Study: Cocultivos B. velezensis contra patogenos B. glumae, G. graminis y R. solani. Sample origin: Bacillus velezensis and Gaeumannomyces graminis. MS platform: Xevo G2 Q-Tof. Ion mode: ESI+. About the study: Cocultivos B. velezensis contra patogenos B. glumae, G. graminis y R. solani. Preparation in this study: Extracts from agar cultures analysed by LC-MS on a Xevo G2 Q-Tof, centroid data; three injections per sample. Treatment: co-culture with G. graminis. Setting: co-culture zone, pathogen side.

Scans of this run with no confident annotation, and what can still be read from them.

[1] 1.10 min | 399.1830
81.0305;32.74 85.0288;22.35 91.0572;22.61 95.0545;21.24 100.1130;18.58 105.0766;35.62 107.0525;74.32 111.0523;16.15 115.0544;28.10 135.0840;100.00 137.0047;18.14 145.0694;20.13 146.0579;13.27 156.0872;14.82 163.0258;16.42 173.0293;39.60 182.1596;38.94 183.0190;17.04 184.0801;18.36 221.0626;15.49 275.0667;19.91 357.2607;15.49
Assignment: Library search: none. No formula scored well. Fragments with one fitting formula: 115.0544 C9H7+, 100.1130 C6H14N+, 85.0288 C4H5O2+.

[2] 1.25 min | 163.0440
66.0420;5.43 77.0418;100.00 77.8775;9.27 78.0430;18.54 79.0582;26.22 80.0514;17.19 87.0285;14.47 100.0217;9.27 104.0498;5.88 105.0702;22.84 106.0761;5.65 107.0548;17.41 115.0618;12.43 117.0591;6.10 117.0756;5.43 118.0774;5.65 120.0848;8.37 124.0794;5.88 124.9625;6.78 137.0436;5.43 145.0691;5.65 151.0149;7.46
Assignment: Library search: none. No formula scored well. Losses from the precursor: C3H2O3 to 77.0418. Fragments with one fitting formula: 104.0498 C7H6N+.

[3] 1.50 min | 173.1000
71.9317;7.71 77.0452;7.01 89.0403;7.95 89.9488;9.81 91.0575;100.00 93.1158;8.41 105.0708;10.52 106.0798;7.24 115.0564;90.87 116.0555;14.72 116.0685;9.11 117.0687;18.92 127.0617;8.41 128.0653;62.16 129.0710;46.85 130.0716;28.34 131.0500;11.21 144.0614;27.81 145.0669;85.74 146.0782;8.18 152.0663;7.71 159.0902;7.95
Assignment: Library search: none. No formula scored well.

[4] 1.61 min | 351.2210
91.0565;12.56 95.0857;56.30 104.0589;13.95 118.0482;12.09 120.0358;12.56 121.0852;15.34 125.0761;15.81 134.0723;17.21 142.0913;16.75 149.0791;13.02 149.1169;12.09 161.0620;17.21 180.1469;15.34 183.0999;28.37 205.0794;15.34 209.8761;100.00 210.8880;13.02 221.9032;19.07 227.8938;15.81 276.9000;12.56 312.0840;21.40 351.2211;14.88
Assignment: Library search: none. No formula scored well. Fragments with one fitting formula: 134.0723 C7H8N3+, 95.0857 C7H11+.

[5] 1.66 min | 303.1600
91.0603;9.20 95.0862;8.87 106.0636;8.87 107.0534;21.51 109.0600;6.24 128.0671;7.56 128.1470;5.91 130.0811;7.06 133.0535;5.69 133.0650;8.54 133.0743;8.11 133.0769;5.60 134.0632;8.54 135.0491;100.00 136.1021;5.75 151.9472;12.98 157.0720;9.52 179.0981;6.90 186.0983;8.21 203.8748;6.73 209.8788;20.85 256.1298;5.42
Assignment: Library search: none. No formula scored well. Fragments with one fitting formula: 133.0769 C8H9N2+, 95.0862 C7H11+.

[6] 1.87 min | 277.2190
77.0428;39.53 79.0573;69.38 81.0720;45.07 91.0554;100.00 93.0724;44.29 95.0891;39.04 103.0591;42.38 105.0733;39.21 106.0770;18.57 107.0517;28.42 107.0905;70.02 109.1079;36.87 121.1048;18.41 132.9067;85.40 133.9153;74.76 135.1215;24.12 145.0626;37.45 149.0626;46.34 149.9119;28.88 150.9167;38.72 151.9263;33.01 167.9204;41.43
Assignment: The ion is C18H29O2+. Much of the strong signal is not assigned to this ion.

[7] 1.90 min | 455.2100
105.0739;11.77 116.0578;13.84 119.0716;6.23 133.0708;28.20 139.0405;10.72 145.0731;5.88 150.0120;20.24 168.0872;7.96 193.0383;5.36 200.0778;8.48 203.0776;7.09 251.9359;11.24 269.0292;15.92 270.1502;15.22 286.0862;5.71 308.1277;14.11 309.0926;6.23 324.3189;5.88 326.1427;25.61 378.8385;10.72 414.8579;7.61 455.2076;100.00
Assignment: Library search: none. No formula scored well. Fragments with one fitting formula: 139.0405 C7H7O3+, 119.0716 C5H11O3+.

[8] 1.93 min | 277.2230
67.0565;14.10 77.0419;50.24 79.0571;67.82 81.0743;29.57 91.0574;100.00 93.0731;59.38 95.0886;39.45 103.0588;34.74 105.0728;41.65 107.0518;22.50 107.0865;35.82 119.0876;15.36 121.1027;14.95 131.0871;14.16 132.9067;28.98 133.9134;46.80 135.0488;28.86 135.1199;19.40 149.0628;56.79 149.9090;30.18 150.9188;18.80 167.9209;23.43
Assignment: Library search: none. No formula scored well.

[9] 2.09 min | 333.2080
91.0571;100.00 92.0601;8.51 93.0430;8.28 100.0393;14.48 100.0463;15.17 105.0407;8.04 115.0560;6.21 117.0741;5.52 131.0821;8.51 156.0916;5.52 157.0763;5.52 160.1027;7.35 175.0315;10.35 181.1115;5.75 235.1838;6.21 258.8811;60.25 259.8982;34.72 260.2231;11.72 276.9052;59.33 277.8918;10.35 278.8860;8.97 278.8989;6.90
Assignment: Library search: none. No formula scored well. Fragments with one fitting formula: 131.0821 C5H11N2O2+, 100.0393 C4H6NO2+.

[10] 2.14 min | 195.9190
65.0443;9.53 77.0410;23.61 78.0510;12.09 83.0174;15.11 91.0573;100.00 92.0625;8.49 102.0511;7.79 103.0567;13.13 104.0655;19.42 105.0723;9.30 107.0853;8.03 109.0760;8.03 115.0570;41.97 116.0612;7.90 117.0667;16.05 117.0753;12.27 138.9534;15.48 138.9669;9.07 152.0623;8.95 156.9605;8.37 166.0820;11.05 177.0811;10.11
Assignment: Likely inorganic or metal-containing ion. A better scan would help confirm this.

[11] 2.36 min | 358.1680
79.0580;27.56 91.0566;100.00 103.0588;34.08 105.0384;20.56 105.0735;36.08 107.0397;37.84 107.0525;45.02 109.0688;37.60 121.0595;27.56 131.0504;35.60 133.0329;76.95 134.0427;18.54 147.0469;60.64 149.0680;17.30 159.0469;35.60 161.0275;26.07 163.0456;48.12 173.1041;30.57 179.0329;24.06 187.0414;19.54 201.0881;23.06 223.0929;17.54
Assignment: The ion is C20H24NO5+. A better scan would help confirm this. Much of the strong signal is not assigned to this ion.

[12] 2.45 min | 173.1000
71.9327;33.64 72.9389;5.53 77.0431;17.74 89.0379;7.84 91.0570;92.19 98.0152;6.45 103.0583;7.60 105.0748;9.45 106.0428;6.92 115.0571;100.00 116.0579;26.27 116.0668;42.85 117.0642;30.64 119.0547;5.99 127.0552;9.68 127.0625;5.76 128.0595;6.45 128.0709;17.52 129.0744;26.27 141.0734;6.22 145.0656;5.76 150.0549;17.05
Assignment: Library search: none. No formula scored well.

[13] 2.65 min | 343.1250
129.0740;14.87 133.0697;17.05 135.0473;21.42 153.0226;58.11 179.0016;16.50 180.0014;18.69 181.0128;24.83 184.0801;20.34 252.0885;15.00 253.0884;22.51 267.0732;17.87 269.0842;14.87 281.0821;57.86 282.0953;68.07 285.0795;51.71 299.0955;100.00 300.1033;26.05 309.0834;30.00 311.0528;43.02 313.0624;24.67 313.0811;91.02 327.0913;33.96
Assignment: Likely metal adduct ion.

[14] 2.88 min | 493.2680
95.0536;5.99 105.0646;3.29 105.0765;3.57 106.0768;3.33 107.0529;35.79 [C4H11OS+] 135.0842;100.00 [C6H15OS+] 136.0826;5.44 147.0827;3.22 173.1018;6.81 209.1235;8.14
Assignment: Tentative composition C28H37N4O2S+. A better scan would help confirm this.

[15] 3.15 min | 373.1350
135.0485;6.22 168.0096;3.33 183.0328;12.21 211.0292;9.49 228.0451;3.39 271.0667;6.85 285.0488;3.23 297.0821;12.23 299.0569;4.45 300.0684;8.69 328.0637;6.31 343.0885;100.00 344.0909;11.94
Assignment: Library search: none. Ranked ion formulas (unconfirmed): C17H23ClFN2O4+ 0.73. Under C17H23ClFN2O4+: assigned ions: 343.0885 C15H17ClFN2O4+, 297.0821 C14H15ClFN2O2+, 271.0667 C12H13ClFN2O2+, 183.0328 C8H8ClN2O+.

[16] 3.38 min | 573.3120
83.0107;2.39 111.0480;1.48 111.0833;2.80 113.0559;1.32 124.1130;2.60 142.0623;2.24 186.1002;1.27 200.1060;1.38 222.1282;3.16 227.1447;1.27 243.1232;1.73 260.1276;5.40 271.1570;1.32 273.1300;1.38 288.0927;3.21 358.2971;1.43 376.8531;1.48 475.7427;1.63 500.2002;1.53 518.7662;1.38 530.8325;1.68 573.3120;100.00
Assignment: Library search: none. No formula scored well. Fragments with one fitting formula: 124.1130 C8H14N+.

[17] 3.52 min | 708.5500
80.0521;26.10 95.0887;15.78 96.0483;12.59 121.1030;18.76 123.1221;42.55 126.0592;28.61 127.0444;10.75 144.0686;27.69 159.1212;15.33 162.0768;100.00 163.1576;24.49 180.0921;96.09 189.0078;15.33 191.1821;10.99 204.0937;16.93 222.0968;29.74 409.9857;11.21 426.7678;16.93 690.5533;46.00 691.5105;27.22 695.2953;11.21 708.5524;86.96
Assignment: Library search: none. No formula scored well.

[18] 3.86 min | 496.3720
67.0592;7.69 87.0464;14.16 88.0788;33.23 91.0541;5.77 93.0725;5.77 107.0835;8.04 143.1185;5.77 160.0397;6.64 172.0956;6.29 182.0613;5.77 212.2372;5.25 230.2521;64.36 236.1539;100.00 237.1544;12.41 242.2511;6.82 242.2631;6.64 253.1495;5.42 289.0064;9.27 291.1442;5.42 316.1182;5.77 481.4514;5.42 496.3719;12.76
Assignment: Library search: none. No formula scored well. Fragments with one fitting formula: 91.0541 C7H7+.

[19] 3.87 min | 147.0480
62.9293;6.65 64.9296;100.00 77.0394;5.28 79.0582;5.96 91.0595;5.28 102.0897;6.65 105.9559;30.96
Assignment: Likely inorganic or metal-containing ion.

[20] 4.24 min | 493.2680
95.0521;5.39 107.0533;49.19 [C4H11OS+] 108.0566;5.99 135.0844;100.00 [C6H15OS+] 136.0894;3.94 145.0694;5.88 [C7H13OS+] 173.0972;9.33 [C12H13O+] 209.1219;11.27 [C15H15N+•]
Assignment: Tentative composition C28H37N4O2S+. A better scan would help confirm this.

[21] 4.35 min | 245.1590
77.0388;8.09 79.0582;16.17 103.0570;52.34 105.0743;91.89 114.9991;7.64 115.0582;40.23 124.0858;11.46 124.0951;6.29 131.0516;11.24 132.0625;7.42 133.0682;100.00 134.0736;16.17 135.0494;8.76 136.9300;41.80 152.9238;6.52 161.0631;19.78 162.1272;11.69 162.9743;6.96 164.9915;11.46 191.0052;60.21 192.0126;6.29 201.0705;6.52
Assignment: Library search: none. No formula scored well.

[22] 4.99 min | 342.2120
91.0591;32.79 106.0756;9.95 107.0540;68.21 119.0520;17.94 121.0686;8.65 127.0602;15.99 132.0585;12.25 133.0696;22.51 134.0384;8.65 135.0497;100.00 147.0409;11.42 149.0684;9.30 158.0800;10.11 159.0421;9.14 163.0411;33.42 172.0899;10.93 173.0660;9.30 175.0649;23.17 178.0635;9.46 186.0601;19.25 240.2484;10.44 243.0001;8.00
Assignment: Tentative composition C18H32NO3S+. A better scan would help confirm this.
